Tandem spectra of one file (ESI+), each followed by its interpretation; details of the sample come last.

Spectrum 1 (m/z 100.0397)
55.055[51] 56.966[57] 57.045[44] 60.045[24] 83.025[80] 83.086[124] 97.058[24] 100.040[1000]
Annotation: Tentative composition C4H6NO2+. Possibly formed in the source. tR 4.0 min.

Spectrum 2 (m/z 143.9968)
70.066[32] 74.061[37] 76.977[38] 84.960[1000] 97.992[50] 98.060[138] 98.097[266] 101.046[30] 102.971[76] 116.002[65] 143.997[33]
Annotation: Formula: undetermined. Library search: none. tR 4.0 min.

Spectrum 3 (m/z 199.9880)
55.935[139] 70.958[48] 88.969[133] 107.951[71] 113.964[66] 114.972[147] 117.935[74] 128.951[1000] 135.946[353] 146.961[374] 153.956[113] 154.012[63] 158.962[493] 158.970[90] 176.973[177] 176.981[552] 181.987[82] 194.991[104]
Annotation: Likely inorganic or metal-containing ion. Estimated probability 0.80. tR 4.0 min.

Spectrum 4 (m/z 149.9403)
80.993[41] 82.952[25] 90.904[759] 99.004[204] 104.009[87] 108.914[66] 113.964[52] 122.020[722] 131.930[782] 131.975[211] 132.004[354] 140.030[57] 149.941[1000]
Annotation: Reads as iron adduct ion (FeC2H5NOCl+). Estimated probability 0.79. tR 4.1 min.

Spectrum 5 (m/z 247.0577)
84.960[172] 98.985[1000](H4O4P+) 125.987[33] 155.011[53](C3H8O5P+ (C3H8O3 lost)) 168.992[105] 173.021[696](C3H10O6P+ (C3H6O2 lost)) 187.003[97] 196.987[271] 214.998[154] 223.892[59] 229.014[505] 247.058[140](precursor)
Annotation: C6H16O8P+; most likely C6H15O8P as [M+H]+. No structure assigned. Estimated probability 0.86. tR 4.1 min.
Candidates for C6H15O8P [M+H]+, with the chance of each: 44% glycero-3-phospho-(1'-glycerol), O=P(O)(OCC(O)CO)OCC(O)CO; 11% bis(1,3-dihydroxypropan-2-yl) hydrogen phosphate, O=P(O)(OC(CO)CO)OC(CO)CO; 4% O=P(O)(OCC(O)CO)OC(CO)CO; 41% other

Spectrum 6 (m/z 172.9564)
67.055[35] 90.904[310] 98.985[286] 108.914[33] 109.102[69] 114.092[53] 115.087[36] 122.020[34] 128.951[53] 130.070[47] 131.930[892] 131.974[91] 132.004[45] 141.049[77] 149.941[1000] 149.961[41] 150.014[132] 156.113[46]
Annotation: Likely inorganic or metal-containing ion. Estimated probability 0.80. tR 4.1 min.

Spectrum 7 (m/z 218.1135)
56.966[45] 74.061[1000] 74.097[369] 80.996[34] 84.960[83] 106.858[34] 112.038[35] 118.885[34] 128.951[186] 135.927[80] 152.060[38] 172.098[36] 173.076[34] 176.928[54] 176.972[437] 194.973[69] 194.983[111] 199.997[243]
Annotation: Small ions: 74.097 C4H12N+, 74.061 C3H8NO+. Formula: undetermined. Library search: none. tR 4.1 min.

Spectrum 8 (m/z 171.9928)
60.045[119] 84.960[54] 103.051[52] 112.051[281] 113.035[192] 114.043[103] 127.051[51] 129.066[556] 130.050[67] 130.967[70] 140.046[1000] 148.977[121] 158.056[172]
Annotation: Likely inorganic or metal-containing ion. A better scan would help confirm this. Estimated probability 0.78. tR 4.1 min.

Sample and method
Organism: Gossypium
Mass spectrometer: Q Exactive
Preparation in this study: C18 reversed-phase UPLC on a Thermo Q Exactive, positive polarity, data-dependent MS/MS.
Material: cotton leaves
Method: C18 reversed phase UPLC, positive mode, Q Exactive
Dataset: Massive Cotton pos gutcontent faeces
Repository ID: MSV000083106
